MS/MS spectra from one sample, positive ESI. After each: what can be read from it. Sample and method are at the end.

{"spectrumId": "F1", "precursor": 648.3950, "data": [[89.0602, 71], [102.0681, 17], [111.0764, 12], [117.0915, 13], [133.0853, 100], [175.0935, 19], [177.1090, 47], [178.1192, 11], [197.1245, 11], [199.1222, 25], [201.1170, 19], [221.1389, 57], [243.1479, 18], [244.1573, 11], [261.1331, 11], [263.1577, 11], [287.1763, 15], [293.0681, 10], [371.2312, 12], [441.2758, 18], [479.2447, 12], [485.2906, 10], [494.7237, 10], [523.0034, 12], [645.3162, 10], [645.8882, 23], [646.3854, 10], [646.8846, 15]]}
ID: Tentative composition C32H58NO12+. Retention 3.7 min.
Peak assignments: m/z 89.0602 C4H9O2+; m/z 117.0915 C6H13O2+; m/z 133.0853 C6H13O3+; m/z 221.1389 C10H21O5+; m/z 261.1331 C12H21O6+; m/z 293.0681 C17H11NO4+•; m/z 371.2312 C19H33NO6+•; m/z 479.2447 C22H39O11+; m/z 485.2906 C29H41O6+

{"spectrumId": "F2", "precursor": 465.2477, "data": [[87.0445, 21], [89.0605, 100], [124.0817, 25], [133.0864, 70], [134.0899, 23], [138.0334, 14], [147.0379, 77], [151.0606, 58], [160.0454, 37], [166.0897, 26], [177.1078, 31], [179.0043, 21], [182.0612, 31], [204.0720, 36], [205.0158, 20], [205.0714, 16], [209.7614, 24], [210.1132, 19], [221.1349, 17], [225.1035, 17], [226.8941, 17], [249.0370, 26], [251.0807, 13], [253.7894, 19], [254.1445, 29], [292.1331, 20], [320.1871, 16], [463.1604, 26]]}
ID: No formula scored well. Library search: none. Retention 3.7 min.

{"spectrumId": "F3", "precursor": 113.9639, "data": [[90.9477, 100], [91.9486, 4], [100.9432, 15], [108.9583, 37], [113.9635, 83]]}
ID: Reads as inorganic or metal-containing ion. Retention 3.8 min.

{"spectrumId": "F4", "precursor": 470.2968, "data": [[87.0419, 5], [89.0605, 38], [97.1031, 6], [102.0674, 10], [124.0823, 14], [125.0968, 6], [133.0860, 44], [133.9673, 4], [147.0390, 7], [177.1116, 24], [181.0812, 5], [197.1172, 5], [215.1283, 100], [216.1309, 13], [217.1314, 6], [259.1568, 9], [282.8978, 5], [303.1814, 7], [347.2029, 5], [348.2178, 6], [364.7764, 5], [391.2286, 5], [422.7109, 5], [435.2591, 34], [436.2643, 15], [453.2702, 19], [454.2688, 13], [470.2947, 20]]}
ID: Ion C21H44NO10+, likely [M+NH4]+ of C21H40O10; structure open. Retention 3.7 min.
Peak assignments: m/z 89.0605 C4H9O2+; m/z 125.0968 C8H13O+; m/z 133.0860 C6H13O3+; m/z 177.1116 C8H17O4+; m/z 197.1172 C11H17O3+; m/z 215.1283 C11H19O4+; m/z 435.2591 C21H39O9+ (H2O + NH3 lost); m/z 453.2702 C21H41O10+ (NH3 lost); m/z 470.2947 C21H44NO10+ (precursor)
Candidates for C21H40O10 [M+NH4]+, with the chance of each: 0.17 O=C(O)CCCCCCCC(=O)OCCOCCOCCOCCOCCOCCO (in silico); 0.83 other

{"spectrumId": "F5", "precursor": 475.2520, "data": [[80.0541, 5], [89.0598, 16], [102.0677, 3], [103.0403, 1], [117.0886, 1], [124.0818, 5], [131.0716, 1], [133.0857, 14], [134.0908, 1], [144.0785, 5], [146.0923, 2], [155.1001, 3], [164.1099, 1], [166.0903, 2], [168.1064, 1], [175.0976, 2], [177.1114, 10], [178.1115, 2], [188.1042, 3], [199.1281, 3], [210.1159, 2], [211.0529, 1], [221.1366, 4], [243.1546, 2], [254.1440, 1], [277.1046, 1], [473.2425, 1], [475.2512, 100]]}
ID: Ion C21H40NaO10+, likely [M+Na]+ of C21H40O10; structure open. This ion alone may not settle the call. Retention 3.7 min.
Peak assignments: m/z 89.0598 C4H9O2+; m/z 133.0857 C6H13O3+; m/z 177.1114 C8H17O4+; m/z 221.1366 C10H21O5+; m/z 243.1546 C11H24NaO4+; m/z 475.2512 C21H40NaO10+ (precursor)

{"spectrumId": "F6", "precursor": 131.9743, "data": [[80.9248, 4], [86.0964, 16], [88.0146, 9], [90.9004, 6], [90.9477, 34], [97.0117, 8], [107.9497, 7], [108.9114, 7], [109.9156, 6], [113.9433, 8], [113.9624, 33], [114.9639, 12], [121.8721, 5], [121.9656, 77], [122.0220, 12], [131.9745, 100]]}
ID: Reads as inorganic or metal-containing ion. Retention 3.8 min.

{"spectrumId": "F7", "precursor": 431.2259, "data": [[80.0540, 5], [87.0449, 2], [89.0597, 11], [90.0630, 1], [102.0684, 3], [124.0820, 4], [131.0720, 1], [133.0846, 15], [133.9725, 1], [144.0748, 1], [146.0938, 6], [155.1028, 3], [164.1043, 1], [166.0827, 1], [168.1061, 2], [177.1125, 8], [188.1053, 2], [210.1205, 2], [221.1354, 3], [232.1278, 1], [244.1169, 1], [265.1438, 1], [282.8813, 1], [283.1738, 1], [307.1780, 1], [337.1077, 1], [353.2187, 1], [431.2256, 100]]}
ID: Composition C19H36NaO9+; not identified further. This ion alone may not settle the call. Retention 3.7 min.

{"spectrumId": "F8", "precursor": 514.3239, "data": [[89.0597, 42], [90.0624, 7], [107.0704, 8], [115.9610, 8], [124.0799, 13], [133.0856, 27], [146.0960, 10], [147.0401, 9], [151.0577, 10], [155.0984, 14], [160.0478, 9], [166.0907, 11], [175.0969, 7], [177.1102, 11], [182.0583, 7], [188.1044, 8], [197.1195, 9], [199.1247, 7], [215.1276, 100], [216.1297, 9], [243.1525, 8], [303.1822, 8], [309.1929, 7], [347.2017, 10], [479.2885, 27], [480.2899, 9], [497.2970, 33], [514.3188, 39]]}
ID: Ion C23H48NO11+, likely [M+NH4]+ of C23H44O11; structure open. Retention 3.8 min.
Peak assignments: m/z 89.0597 C4H9O2+; m/z 107.0704 C4H11O3+; m/z 133.0856 C6H13O3+; m/z 175.0969 C8H15O4+; m/z 215.1276 C11H19O4+; m/z 497.2970 C23H45O11+ (NH3 lost); m/z 514.3188 C23H48NO11+ (precursor)
Candidates for C23H44O11 [M+NH4]+, with the chance of each: 0.18 O=C(O)CCCCCCCC(=O)OCCOCCOCCOCCOCCOCCOCCO (in silico); 0.82 other

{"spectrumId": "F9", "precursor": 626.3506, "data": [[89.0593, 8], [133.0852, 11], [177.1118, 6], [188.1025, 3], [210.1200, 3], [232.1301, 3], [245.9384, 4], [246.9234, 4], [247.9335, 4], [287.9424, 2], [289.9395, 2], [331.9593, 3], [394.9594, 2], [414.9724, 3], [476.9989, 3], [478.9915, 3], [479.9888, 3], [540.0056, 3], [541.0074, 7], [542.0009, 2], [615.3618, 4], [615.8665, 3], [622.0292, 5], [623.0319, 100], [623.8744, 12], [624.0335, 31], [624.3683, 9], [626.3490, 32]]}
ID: Tentative composition C30H53NNaO11+. This ion alone may not settle the call. Some main peaks are unassigned, so the spectrum may be mixed. Retention 3.6 min.

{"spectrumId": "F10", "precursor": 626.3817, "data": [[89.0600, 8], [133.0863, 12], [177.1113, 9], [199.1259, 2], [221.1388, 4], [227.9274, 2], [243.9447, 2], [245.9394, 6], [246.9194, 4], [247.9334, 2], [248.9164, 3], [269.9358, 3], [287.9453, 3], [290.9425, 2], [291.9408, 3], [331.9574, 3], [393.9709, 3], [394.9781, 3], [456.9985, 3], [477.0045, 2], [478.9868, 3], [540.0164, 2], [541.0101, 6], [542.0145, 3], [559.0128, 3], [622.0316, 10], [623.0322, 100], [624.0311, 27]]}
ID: No formula scored well. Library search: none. Retention 3.7 min.

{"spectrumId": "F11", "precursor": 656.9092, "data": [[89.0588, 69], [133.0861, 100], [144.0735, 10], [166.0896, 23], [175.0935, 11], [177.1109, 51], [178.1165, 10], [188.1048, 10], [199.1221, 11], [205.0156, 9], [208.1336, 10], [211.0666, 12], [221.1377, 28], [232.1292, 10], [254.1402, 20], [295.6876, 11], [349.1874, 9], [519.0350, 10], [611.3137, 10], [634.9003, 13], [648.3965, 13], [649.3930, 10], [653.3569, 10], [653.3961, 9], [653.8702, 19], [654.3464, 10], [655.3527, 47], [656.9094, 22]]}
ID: No formula scored well. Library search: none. Retention 3.7 min.

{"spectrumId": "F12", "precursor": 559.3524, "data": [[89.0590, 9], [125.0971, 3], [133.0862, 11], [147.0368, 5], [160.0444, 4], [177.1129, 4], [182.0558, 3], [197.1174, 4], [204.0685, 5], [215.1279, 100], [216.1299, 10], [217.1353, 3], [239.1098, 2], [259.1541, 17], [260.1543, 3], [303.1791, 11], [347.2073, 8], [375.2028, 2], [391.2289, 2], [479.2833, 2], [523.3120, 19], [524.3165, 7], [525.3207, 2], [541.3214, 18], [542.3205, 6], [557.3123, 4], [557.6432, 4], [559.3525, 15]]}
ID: No formula scored well. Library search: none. Retention 3.8 min.

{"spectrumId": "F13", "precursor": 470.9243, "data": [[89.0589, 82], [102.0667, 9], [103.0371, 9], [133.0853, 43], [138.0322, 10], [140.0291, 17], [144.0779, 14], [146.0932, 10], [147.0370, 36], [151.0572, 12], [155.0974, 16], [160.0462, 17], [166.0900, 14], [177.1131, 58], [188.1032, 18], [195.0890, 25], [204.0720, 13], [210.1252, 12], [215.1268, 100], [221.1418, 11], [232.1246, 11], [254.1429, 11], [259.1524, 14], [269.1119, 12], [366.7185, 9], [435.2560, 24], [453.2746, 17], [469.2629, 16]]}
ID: No formula scored well. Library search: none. Retention 3.7 min.

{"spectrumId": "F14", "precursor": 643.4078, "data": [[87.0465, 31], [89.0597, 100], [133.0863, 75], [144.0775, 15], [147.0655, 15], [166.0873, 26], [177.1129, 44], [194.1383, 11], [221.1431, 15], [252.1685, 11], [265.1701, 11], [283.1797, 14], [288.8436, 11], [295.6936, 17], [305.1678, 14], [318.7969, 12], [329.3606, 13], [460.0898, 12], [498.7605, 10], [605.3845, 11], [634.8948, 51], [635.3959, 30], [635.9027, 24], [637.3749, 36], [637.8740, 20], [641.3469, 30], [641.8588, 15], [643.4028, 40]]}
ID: No formula scored well. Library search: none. Retention 3.7 min.

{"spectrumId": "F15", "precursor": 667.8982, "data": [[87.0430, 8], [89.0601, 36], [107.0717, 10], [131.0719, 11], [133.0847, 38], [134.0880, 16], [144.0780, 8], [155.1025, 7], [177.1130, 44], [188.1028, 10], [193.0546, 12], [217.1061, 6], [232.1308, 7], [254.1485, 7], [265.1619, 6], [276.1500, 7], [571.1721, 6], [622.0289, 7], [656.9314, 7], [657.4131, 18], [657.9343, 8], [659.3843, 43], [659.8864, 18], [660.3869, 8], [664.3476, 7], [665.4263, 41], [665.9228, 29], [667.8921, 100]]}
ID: No formula scored well. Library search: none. Retention 3.7 min.

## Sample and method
Organism or sample type: Homo sapiens
Instrument: maXis
Study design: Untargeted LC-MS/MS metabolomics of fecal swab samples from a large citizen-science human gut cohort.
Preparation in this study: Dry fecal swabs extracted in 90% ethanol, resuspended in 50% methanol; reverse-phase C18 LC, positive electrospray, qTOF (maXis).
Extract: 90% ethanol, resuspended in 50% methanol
Material: feces
Project: AmericanGut3K dataset
Tags: Fecal
